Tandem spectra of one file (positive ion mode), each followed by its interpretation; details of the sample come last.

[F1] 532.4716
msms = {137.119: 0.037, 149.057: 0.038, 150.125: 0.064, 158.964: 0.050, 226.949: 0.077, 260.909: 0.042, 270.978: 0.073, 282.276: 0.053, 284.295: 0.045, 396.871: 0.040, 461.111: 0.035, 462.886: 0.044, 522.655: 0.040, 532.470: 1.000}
Ion formula probably C32H63NNaO3+. Another ion of the same compound would help confirm this. tR 14.5 min.

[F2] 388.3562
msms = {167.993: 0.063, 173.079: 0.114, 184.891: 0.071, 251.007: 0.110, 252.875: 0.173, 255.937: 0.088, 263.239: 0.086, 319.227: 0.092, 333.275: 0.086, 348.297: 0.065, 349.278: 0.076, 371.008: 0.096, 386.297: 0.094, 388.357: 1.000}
Ion formula probably C24H47NNaO+. Another ion of the same compound would help confirm this. tR 13.7 min.

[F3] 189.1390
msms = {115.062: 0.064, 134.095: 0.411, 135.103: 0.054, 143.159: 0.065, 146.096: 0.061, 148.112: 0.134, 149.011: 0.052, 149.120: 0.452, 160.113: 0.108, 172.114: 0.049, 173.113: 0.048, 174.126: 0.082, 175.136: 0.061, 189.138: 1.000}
Ion C12H17N2+, likely [M+H]+ of C12H16N2; structure open. Estimated probability 0.84. tR 14.4 min.
Assigned peaks: 189.138 C12H17N2+ (precursor); 160.113 C11H14N+ (loss of CH3N); 148.112 C10H14N+ (loss of C2H3N); 146.096 C10H12N+ (loss of C2H5N); 134.095 C9H12N+ (loss of C3H5N)

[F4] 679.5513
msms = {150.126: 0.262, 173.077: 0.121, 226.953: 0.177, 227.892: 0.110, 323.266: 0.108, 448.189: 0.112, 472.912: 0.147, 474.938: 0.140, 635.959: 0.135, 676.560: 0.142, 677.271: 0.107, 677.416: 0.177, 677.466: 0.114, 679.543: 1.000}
Ion formula probably C39H76NaO7+. Another ion of the same compound would help confirm this. Some main peaks are unassigned, so the spectrum may be mixed. tR 13.7 min.

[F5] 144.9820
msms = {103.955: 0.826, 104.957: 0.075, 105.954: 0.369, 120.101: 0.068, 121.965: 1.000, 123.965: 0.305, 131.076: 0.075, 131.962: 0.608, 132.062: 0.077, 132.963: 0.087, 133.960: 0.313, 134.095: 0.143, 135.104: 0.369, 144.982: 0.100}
Likely inorganic or metal-containing ion. Estimated probability 0.80. tR 14.5 min.

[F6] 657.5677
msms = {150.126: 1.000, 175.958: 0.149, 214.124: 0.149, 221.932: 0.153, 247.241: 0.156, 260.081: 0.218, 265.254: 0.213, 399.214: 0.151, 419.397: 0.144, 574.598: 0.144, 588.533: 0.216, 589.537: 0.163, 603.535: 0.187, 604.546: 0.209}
Ion formula probably C39H77O7+. This scan alone may not settle the call. Some main peaks are unassigned, so the spectrum may be mixed. tR 13.8 min.

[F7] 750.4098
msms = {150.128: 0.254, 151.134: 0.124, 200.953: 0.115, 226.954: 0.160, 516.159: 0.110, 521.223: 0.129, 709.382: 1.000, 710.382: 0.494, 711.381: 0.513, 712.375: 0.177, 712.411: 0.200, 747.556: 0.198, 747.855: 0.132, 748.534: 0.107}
Formula candidates: C39H60NO13+ 0.18. tR 13.9 min.

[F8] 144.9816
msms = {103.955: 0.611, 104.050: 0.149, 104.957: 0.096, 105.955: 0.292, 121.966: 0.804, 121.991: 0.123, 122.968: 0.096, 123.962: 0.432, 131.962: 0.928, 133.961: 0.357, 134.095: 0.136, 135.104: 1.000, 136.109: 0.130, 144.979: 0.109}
Likely inorganic or metal-containing ion. Estimated probability 0.80. tR 13.9 min.

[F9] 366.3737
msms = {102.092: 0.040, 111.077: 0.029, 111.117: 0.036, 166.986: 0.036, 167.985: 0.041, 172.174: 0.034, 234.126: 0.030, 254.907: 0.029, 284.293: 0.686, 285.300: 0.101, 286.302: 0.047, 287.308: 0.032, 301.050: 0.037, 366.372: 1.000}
Ion C24H48NO+, likely [M+H]+ of C24H47NO; structure open. Estimated probability 0.80. tR 13.7 min.
Assigned peaks: 366.372 C24H48NO+ (precursor); 284.293 C18H38NO+ (loss of C6H10); 111.117 C8H15+; 102.092 C5H12NO+

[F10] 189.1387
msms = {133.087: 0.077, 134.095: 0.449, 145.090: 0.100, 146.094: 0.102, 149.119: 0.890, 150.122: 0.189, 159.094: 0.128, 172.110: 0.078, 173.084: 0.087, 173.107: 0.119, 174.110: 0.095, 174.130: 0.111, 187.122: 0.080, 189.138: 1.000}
Ion C12H17N2+, likely [M+H]+ of C12H16N2; structure open. Estimated probability 0.85. tR 13.9 min.
Assigned peaks: 189.138 C12H17N2+ (precursor); 173.107 C11H13N2+ (loss of CH4); 172.110 C12H14N+ (loss of NH3); 134.095 C9H12N+ (loss of C3H5N)

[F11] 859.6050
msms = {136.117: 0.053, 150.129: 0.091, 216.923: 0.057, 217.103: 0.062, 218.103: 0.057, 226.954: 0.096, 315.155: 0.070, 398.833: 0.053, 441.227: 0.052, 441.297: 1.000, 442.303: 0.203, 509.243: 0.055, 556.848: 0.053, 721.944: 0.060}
Composition C52H84NaO8+; not identified further. This scan alone may not settle the call. Estimated probability 0.97. tR 13.6 min.

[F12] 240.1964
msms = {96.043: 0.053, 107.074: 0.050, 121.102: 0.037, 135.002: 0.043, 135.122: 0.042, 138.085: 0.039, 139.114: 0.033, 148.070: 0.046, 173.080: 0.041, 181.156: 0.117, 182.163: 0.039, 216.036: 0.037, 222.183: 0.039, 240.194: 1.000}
Ion formula probably C14H26NO2+. This scan alone may not settle the call. tR 14.1 min.

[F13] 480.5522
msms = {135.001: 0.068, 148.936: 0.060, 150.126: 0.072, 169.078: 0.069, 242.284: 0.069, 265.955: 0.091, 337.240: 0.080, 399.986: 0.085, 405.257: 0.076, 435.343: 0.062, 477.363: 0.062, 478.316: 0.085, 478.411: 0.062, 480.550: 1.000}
Ion formula probably C33H70N+. tR 14.5 min.

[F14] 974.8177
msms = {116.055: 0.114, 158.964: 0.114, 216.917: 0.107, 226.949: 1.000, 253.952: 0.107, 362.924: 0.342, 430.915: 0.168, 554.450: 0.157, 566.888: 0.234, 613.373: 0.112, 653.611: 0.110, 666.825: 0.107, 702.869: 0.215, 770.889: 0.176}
Ion formula probably C63H108NO6+. Some main peaks are unassigned, so the spectrum may be mixed. tR 14.5 min.

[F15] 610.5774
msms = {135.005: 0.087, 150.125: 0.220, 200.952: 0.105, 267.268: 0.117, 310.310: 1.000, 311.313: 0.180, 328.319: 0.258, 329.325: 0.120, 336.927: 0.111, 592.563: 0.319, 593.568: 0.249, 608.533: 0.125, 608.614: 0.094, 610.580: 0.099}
Ion C38H76NO4+, likely [M+H]+ of C38H75NO4; structure open. Estimated probability 0.91. tR 14.2 min.
Assigned peaks: 610.580 C38H76NO4+ (precursor); 592.563 C38H74NO3+ (loss of H2O); 328.319 C20H42NO2+; 310.310 C20H40NO+; 267.268 C18H35O+

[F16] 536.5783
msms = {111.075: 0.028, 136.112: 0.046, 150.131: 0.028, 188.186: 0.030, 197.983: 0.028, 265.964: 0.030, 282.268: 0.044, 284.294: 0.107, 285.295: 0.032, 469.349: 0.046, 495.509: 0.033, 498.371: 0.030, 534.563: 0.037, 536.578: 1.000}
Ion formula probably C36H74NO+. This scan alone may not settle the call. tR 14.2 min.

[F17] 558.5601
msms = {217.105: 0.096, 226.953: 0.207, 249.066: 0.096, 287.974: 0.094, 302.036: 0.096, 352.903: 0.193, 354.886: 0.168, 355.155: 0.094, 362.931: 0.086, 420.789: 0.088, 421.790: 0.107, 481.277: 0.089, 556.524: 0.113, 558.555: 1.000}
Ion formula probably C36H73NNaO+. Another ion of the same compound would help confirm this. tR 14.3 min.

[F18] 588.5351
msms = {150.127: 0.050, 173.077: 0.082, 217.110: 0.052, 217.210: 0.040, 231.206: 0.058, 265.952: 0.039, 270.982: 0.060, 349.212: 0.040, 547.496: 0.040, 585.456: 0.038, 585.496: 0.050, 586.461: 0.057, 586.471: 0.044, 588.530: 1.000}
Ion formula probably C36H71NNaO3+. Another ion of the same compound would help confirm this. tR 13.7 min.

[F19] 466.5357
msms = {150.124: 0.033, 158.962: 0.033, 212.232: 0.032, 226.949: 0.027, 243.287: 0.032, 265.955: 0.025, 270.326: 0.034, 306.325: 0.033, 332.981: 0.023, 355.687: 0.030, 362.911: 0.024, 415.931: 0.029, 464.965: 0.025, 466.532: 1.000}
Ion formula probably C32H68N+. tR 14.5 min.

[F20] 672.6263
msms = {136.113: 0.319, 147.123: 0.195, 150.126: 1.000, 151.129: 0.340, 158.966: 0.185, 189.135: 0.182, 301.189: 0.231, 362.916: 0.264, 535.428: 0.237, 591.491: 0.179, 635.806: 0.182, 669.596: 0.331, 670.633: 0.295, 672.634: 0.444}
Composition C42H83NNaO3+; not identified further. Another ion of the same compound would help confirm this. Some main peaks are unassigned, so the spectrum may be mixed. tR 14.4 min.

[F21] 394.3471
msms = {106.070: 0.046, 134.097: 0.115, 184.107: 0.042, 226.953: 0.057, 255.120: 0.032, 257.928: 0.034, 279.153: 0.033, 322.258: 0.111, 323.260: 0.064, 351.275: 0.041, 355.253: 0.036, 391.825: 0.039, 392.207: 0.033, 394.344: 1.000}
Ion formula probably C28H44N+. This scan alone may not settle the call. tR 13.9 min.

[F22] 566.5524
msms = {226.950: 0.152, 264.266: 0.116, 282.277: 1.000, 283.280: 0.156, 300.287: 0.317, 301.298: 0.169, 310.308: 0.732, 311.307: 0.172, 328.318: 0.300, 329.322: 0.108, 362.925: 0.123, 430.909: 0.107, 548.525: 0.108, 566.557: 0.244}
Ion formula probably C36H72NO3+. Estimated probability 0.79. tR 13.8 min.
Assigned peaks: 328.318 C20H42NO2+; 310.308 C20H40NO+; 300.287 C18H38NO2+; 282.277 C18H36NO+; 264.266 C18H34N+

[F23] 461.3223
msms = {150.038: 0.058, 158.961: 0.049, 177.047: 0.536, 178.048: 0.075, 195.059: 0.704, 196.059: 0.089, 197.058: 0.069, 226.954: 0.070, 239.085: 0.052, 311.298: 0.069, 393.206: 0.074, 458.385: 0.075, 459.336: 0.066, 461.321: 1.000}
Ion C27H45N2O2S+, likely [M+H]+ of C27H44N2O2S; structure open. Estimated probability 0.81. tR 13.9 min.
Candidates for C27H44N2O2S [M+H]+, with the chance of each: CCCCCCCCCCCCCCCCCC(=O)OCCNc1nc2ccccc2s1 (in silico), p=0.14; none of these, p=0.86
Assigned peaks: 461.321 C27H45N2O2S+ (precursor); 197.058 C13H9O2+; 195.059 C9H11N2OS+; 177.047 C9H9N2S+; 150.038 C8H8NS+

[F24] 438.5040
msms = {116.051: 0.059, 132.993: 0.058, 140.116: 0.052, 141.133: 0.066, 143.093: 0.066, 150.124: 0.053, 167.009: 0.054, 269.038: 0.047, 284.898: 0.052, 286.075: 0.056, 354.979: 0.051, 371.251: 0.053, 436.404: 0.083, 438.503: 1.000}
Ion formula probably C30H64N+. This scan alone may not settle the call. tR 14.4 min.

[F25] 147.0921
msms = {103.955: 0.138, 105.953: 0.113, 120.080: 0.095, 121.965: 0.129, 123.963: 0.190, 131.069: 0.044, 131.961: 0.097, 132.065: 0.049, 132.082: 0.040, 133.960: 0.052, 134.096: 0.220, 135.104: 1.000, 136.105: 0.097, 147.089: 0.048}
Ion formula probably C9H11N2+. This spectrum alone may not be enough to confirm it. Some main peaks are unassigned, so the spectrum may be mixed. tR 14.2 min.

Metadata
Species: Streptococcus pneumoniae
Instrument: maXis
Material: biofilm extract
Study: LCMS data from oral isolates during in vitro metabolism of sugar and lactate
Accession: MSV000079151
